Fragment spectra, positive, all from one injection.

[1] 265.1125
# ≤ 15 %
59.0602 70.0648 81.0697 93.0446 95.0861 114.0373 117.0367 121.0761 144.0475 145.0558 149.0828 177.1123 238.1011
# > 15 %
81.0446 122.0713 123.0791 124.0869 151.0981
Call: Ion formula probably C12H17N4OS+. Observed at 37 s.
Annotated peaks: 151.0981 = C7H11N4+; 144.0475 = C6H10NOS+; 124.0869 = C6H10N3+; 123.0791 = C6H9N3+•; 122.0713 = C6H8N3+; 114.0373 = C5H8NS+; 81.0446 = C4H5N2+

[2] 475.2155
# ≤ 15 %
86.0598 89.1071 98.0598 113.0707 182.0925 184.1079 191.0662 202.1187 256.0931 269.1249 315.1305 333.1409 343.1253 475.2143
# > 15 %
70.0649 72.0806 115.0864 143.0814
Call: Small ions: 143.0814 C6H11N2O2+, 115.0864 C5H11N2O+, 98.0598 C5H8NO+, 89.1071 C4H13N2+, 86.0598 C4H8NO+, 72.0806 C4H10N+, 70.0649 C4H8N+. Often a marker: 70.0649 (proline immonium); isomers are possible. Formula candidates: C18H31N6O9+ 0.11. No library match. Observed at 42 s.

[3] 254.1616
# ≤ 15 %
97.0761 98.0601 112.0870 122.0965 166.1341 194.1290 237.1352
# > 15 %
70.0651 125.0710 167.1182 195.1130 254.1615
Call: Tentatively Verpacamide A, NC(N)=NCCCC1NC(=O)C2CCCN2C1=O or a related isomer (C11H19N5O2, [M+H]+). Observed at 56 s.
Candidates for C11H19N5O2 [M+H]+, with the chance of each: Verpacamide A, NC(N)=NCCCC1NC(=O)C2CCCN2C1=O, p=60%; something else, p=40%
Annotated peaks: 254.1615 = C11H20N5O2+ (precursor); 195.1130 = C10H15N2O2+ (CH5N3 lost); 194.1290 = C10H16N3O+ (CH4N2O lost); 167.1182 = C9H15N2O+ (C2H5N3O lost); 125.0710 = C6H9N2O+; 98.0601 = C5H8NO+; 70.0651 = C4H8N+

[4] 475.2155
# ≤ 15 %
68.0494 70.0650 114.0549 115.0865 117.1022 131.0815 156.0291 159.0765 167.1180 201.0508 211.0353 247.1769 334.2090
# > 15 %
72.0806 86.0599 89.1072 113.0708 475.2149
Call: Ion formula probably C18H31N6O9+. Observed at 48 s.
Annotated peaks: 475.2149 = C18H31N6O9+ (precursor); 334.2090 = C13H28N5O5+; 247.1769 = C10H23N4O3+; 131.0815 = C5H11N2O2+; 114.0549 = C5H8NO2+; 113.0708 = C5H9N2O+; 89.1072 = C4H13N2+; 86.0599 = C4H8NO+; 72.0806 = C4H10N+; 70.0650 = C4H8N+; 68.0494 = C4H6N+

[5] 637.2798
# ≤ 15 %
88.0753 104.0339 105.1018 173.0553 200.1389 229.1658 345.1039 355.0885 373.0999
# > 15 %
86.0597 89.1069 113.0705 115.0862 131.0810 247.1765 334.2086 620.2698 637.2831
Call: Small ions: 173.0553 C6H9N2O4+, 131.0810 C5H11N2O2+, 115.0862 C5H11N2O+, 113.0705 C5H9N2O+, 105.1018 C4H13N2O+, 104.0339 C3H6NO3+, 89.1069 C4H13N2+, 88.0753 C4H10NO+, 86.0597 C4H8NO+. Formula candidates: C23H41N8O13+ 0.17. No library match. Observed at 67 s.

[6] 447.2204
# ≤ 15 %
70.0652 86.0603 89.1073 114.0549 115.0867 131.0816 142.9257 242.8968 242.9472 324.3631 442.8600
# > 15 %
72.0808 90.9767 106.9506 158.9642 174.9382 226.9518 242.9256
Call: The ion is C17H31N6O8+. This ion alone may not settle the call. Much of the strong signal is not assigned to this ion. Observed at 45 s.

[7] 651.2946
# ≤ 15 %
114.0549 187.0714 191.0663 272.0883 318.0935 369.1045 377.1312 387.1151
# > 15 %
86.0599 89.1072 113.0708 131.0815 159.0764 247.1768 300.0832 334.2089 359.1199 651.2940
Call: Tentatively Malleobactin E, NCCCCNC(=O)C(CCCN(O)C=O)NC(=O)C(CO)NC(=O)C(NC(=O)C(CCCN(O)C=O)NC=O)C(O)C(=O)O or a related isomer (C24H42N8O13, [M+H]+). Observed at 53 s.
Annotated peaks: 651.2940 = C24H43N8O13+ (precursor); 377.1312 = C13H21N4O9+; 334.2089 = C13H28N5O5+; 247.1768 = C10H23N4O3+; 191.0663 = C6H11N2O5+; 187.0714 = C7H11N2O4+; 159.0764 = C6H11N2O3+; 131.0815 = C5H11N2O2+; 114.0549 = C5H8NO2+; 113.0708 = C5H9N2O+; 89.1072 = C4H13N2+; 86.0599 = C4H8NO+

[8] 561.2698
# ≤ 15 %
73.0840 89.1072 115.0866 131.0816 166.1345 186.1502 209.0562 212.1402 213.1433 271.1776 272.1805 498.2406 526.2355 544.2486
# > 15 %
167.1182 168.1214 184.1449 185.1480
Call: Small ions: 167.1182 C9H15N2O+, 89.1072 C4H13N2+. Formula: undetermined. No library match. Observed at 51 s.

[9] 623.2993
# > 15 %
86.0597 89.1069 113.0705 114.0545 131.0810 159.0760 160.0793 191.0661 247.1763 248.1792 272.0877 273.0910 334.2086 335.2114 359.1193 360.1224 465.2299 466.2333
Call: Tentatively Malleobactin B, NCCCCNC(=O)C(CCCN(O)C=O)NC(=O)C(CO)NC(=O)C(NC(=O)C(CCCNO)NC=O)C(O)C(=O)O or a related isomer (C23H42N8O12, [M+H]+). Observed at 63 s.
Annotated peaks: 465.2299 = C17H33N6O9+; 334.2086 = C13H28N5O5+; 272.0877 = C10H14N3O6+; 247.1763 = C10H23N4O3+; 191.0661 = C6H11N2O5+; 159.0760 = C6H11N2O3+; 131.0810 = C5H11N2O2+; 114.0545 = C5H8NO2+; 113.0705 = C5H9N2O+; 89.1069 = C4H13N2+; 86.0597 = C4H8NO+

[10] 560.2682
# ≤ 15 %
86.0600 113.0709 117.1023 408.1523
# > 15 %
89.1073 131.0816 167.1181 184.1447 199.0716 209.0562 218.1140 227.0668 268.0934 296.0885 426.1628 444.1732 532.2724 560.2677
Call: Ion formula probably C22H38N7O10+. A better scan would help confirm this. Observed at 49 s.
Annotated peaks: 560.2677 = C22H38N7O10+ (precursor); 532.2724 = C21H38N7O9+ (CO lost); 444.1732 = C17H26N5O9+; 426.1628 = C17H24N5O8+; 408.1523 = C19H24N2O8+•; 199.0716 = C8H11N2O4+; 184.1447 = C9H18N3O+; 167.1181 = C9H15N2O+; 131.0816 = C5H11N2O2+; 117.1023 = C5H13N2O+; 113.0709 = C5H9N2O+; 89.1073 = C4H13N2+; 86.0600 = C4H8NO+

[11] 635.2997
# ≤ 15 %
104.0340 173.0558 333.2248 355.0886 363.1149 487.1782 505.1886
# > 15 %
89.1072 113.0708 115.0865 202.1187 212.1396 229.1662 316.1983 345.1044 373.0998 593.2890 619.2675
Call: C24H43N8O12+; most likely C24H42N8O12 as [M+H]+. No structure assigned. A better scan would help confirm this. Observed at 68 s.
Candidates for C24H42N8O12 [M+H]+, with the chance of each: NCCCCNC(=O)C(CCCN(O)C=O)NC(=O)C(CO)NC(=O)C(NC(=O)C(CCCNC=O)NC=O)C(O)C(=O)O (in silico), p=13%; something else, p=87%
Annotated peaks: 619.2675 = C23H39N8O12+ (CH4 lost); 593.2890 = C22H41N8O11+ (C2H2O lost); 505.1886 = C18H29N6O11+; 487.1782 = C18H27N6O10+; 373.0998 = C13H17N4O9+; 363.1149 = C12H19N4O9+; 333.2248 = C13H29N6O4+; 316.1983 = C13H26N5O4+; 229.1662 = C10H21N4O2+; 212.1396 = C10H18N3O2+; 202.1187 = C8H16N3O3+; 173.0558 = C6H9N2O4+; 115.0865 = C5H11N2O+; 113.0708 = C5H9N2O+; 104.0340 = C3H6NO3+; 89.1072 = C4H13N2+

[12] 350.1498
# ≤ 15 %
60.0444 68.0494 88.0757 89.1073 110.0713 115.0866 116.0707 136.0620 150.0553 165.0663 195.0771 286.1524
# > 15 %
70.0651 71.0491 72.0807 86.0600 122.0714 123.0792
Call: Small ions: 136.0620 C5H6N5+, 122.0714 C6H8N3+, 116.0707 C5H10NO2+, 115.0866 C5H11N2O+, 110.0713 C5H8N3+, 89.1073 C4H13N2+, 88.0757 C4H10NO+, 86.0600 C4H8NO+, 72.0807 C4H10N+, 71.0491 C4H7O+, 70.0651 C4H8N+, 68.0494 C4H6N+, 60.0444 C2H6NO+. Often a marker: 70.0651 (proline immonium); isomers are possible. Formula candidates: C12H24N5O5S+ 0.26. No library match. Observed at 65 s.

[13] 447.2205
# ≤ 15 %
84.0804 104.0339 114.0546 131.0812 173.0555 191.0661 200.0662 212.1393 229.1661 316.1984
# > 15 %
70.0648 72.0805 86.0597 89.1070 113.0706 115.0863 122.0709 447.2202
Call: Small ions: 173.0555 C6H9N2O4+, 131.0812 C5H11N2O2+, 122.0709 C6H8N3+, 115.0863 C5H11N2O+, 114.0546 C5H8NO2+, 113.0706 C5H9N2O+, 89.1070 C4H13N2+, 86.0597 C4H8NO+, 72.0805 C4H10N+, 70.0648 C4H8N+. Often a marker: 70.0648 (proline immonium); isomers are possible. Formula candidates: C17H31N6O8+ 0.17. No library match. Observed at 58 s.

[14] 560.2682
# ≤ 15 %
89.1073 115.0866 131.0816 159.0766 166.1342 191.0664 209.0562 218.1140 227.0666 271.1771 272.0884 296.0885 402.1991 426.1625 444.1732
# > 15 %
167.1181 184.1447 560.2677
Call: Ion formula probably C22H38N7O10+. Observed at 64 s.
Annotated peaks: 560.2677 = C22H38N7O10+ (precursor); 444.1732 = C17H26N5O9+; 402.1991 = C16H28N5O7+; 271.1771 = C12H23N4O3+; 184.1447 = C9H18N3O+; 167.1181 = C9H15N2O+; 159.0766 = C6H11N2O3+; 131.0816 = C5H11N2O2+; 89.1073 = C4H13N2+

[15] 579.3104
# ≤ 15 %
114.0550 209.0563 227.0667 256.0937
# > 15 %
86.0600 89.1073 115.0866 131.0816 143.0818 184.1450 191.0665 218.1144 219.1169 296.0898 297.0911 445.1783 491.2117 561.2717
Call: Small ions: 143.0818 C6H11N2O2+, 131.0816 C5H11N2O2+, 115.0866 C5H11N2O+, 114.0550 C5H8NO2+, 89.1073 C4H13N2+, 86.0600 C4H8NO+. Formula: undetermined. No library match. Observed at 61 s.

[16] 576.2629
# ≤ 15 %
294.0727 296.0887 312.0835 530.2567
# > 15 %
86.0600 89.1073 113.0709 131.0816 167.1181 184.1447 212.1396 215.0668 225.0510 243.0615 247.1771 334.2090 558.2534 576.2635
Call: C22H38N7O11+; most likely C22H37N7O11 as [M+H]+. No structure assigned. A better scan would help confirm this. Observed at 54 s.
Annotated peaks: 576.2635 = C22H38N7O11+ (precursor); 558.2534 = C22H36N7O10+ (H2O lost); 530.2567 = C21H36N7O9+ (CH2O2 lost); 334.2090 = C13H28N5O5+; 247.1771 = C10H23N4O3+; 243.0615 = C9H11N2O6+; 225.0510 = C9H9N2O5+; 212.1396 = C10H18N3O2+; 184.1447 = C9H18N3O+; 167.1181 = C9H15N2O+; 131.0816 = C5H11N2O2+; 113.0709 = C5H9N2O+; 89.1073 = C4H13N2+; 86.0600 = C4H8NO+

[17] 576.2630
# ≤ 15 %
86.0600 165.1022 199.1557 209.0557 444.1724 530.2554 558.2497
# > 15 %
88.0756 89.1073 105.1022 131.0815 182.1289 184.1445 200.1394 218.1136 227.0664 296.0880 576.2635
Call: C22H38N7O11+; most likely C22H37N7O11 as [M+H]+. No structure assigned. A better scan would help confirm this. Observed at 61 s.
Annotated peaks: 576.2635 = C22H38N7O11+ (precursor); 558.2497 = C22H36N7O10+ (H2O lost); 530.2554 = C21H36N7O9+ (CH2O2 lost); 444.1724 = C17H26N5O9+; 227.0664 = C9H11N2O5+; 218.1136 = C8H16N3O4+; 209.0557 = C9H9N2O4+; 200.1394 = C9H18N3O2+; 199.1557 = C9H19N4O+; 184.1445 = C9H18N3O+; 182.1289 = C9H16N3O+; 165.1022 = C9H13N2O+; 131.0815 = C5H11N2O2+; 105.1022 = C4H13N2O+; 89.1073 = C4H13N2+; 88.0756 = C4H10NO+; 86.0600 = C4H8NO+

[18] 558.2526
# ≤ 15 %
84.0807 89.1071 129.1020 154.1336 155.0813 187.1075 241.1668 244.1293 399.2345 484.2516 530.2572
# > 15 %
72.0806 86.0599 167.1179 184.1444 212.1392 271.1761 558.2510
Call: Ion formula probably C22H36N7O10+. This ion alone may not settle the call. Observed at 65 s.
Annotated peaks: 558.2510 = C22H36N7O10+ (precursor); 530.2572 = C21H36N7O9+ (CO lost); 484.2516 = C20H34N7O7+ (C2H2O3 lost); 271.1761 = C12H23N4O3+; 244.1293 = C10H18N3O4+; 241.1668 = C11H21N4O2+; 212.1392 = C10H18N3O2+; 187.1075 = C8H15N2O3+; 184.1444 = C9H18N3O+; 167.1179 = C9H15N2O+; 155.0813 = C7H11N2O2+; 154.1336 = C8H16N3+; 129.1020 = C6H13N2O+; 89.1071 = C4H13N2+; 86.0599 = C4H8NO+; 84.0807 = C5H10N+; 72.0806 = C4H10N+

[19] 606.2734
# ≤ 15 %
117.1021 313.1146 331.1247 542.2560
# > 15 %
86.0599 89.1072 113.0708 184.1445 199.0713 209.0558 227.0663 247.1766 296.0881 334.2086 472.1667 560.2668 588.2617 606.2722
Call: C23H40N7O12+; most likely C23H39N7O12 as [M+H]+. No structure assigned. Observed at 66 s.
Candidates for C23H39N7O12 [M+H]+, with the chance of each: NCCCCNC(=O)C(CCCN(O)C=O)NC(=O)C(CO)NC(=O)C(NC(=O)C(CCC=O)NC=O)C(O)C(=O)O (in silico), p=14%; something else, p=86%
Annotated peaks: 606.2722 = C23H40N7O12+ (precursor); 588.2617 = C23H38N7O11+ (H2O lost); 560.2668 = C22H38N7O10+ (CH2O2 lost); 542.2560 = C22H36N7O9+ (CH2O2 + H2O lost); 472.1667 = C18H26N5O10+; 334.2086 = C13H28N5O5+; 313.1146 = C12H17N4O6+; 247.1766 = C10H23N4O3+; 227.0663 = C9H11N2O5+; 209.0558 = C9H9N2O4+; 199.0713 = C8H11N2O4+; 184.1445 = C9H18N3O+; 117.1021 = C5H13N2O+; 113.0708 = C5H9N2O+; 89.1072 = C4H13N2+; 86.0599 = C4H8NO+

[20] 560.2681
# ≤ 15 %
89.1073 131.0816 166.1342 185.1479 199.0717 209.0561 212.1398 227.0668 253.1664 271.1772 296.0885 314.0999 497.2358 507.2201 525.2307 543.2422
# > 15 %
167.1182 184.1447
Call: Ion formula probably C22H38N7O10+. A better scan would help confirm this. Observed at 65 s.
Annotated peaks: 543.2422 = C22H35N6O10+ (NH3 lost); 525.2307 = C22H33N6O9+ (H2O + NH3 lost); 497.2358 = C21H33N6O8+ (CH5NO2 lost); 271.1772 = C12H23N4O3+; 212.1398 = C10H18N3O2+; 209.0561 = C9H9N2O4+; 184.1447 = C9H18N3O+; 167.1182 = C9H15N2O+; 166.1342 = C9H16N3+; 89.1073 = C4H13N2+

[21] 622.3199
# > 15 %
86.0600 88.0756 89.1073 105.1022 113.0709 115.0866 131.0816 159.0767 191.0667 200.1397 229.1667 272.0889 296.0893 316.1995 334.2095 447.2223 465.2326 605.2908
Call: Mass differences fit NH3 to 605.2908. Small ions: 159.0767 C6H11N2O3+, 131.0816 C5H11N2O2+, 115.0866 C5H11N2O+, 113.0709 C5H9N2O+, 105.1022 C4H13N2O+, 89.1073 C4H13N2+, 88.0756 C4H10NO+, 86.0600 C4H8NO+. Formula candidates: C27H48N3O13+ 0.32. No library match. Observed at 50 s.

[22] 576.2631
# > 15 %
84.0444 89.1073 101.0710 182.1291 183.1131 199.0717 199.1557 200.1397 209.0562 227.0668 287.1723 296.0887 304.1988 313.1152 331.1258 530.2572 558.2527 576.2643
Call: C22H38N7O11+; most likely C22H37N7O11 as [M+H]+. No structure assigned. A better scan would help confirm this. Observed at 50 s.
Annotated peaks: 576.2643 = C22H38N7O11+ (precursor); 558.2527 = C22H36N7O10+ (H2O lost); 530.2572 = C21H36N7O9+ (CH2O2 lost); 331.1258 = C12H19N4O7+; 313.1152 = C12H17N4O6+; 304.1988 = C12H26N5O4+; 287.1723 = C12H23N4O4+; 200.1397 = C9H18N3O2+; 199.1557 = C9H19N4O+; 199.0717 = C8H11N2O4+; 183.1131 = C9H15N2O2+; 182.1291 = C9H16N3O+; 101.0710 = C4H9N2O+; 89.1073 = C4H13N2+; 84.0444 = C4H6NO+

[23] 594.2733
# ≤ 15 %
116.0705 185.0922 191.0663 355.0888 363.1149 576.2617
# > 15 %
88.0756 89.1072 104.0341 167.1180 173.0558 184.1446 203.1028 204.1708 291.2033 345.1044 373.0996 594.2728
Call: Mass differences fit H2O to 576.2617. Small ions: 173.0558 C6H9N2O4+, 167.1180 C9H15N2O+, 116.0705 C5H10NO2+, 104.0341 C3H6NO3+, 89.1072 C4H13N2+, 88.0756 C4H10NO+. Formula: undetermined. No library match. Observed at 52 s.

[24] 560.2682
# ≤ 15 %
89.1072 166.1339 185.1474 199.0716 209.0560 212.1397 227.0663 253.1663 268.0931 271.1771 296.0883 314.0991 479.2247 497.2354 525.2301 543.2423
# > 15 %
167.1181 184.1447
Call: Ion formula probably C22H38N7O10+. A better scan would help confirm this. Observed at 52 s.
Annotated peaks: 543.2423 = C22H35N6O10+ (NH3 lost); 525.2301 = C22H33N6O9+ (H2O + NH3 lost); 497.2354 = C21H33N6O8+ (CH5NO2 lost); 271.1771 = C12H23N4O3+; 227.0663 = C9H11N2O5+; 212.1397 = C10H18N3O2+; 209.0560 = C9H9N2O4+; 184.1447 = C9H18N3O+; 167.1181 = C9H15N2O+; 166.1339 = C9H16N3+; 89.1072 = C4H13N2+

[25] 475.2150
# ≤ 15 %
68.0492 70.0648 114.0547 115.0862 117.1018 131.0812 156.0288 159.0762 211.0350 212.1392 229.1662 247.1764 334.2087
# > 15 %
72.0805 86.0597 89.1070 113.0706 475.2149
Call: Ion formula probably C18H31N6O9+. Observed at 59 s.
Annotated peaks: 475.2149 = C18H31N6O9+ (precursor); 334.2087 = C13H28N5O5+; 247.1764 = C10H23N4O3+; 131.0812 = C5H11N2O2+; 114.0547 = C5H8NO2+; 113.0706 = C5H9N2O+; 89.1070 = C4H13N2+; 86.0597 = C4H8NO+; 72.0805 = C4H10N+; 70.0648 = C4H8N+; 68.0492 = C4H6N+

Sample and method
Organism: Burkholderia
Acquired on: Orbitrap ID-X
Extract: XAD resin
Method: Orbitrap ID-X LC-MS/MS
Title: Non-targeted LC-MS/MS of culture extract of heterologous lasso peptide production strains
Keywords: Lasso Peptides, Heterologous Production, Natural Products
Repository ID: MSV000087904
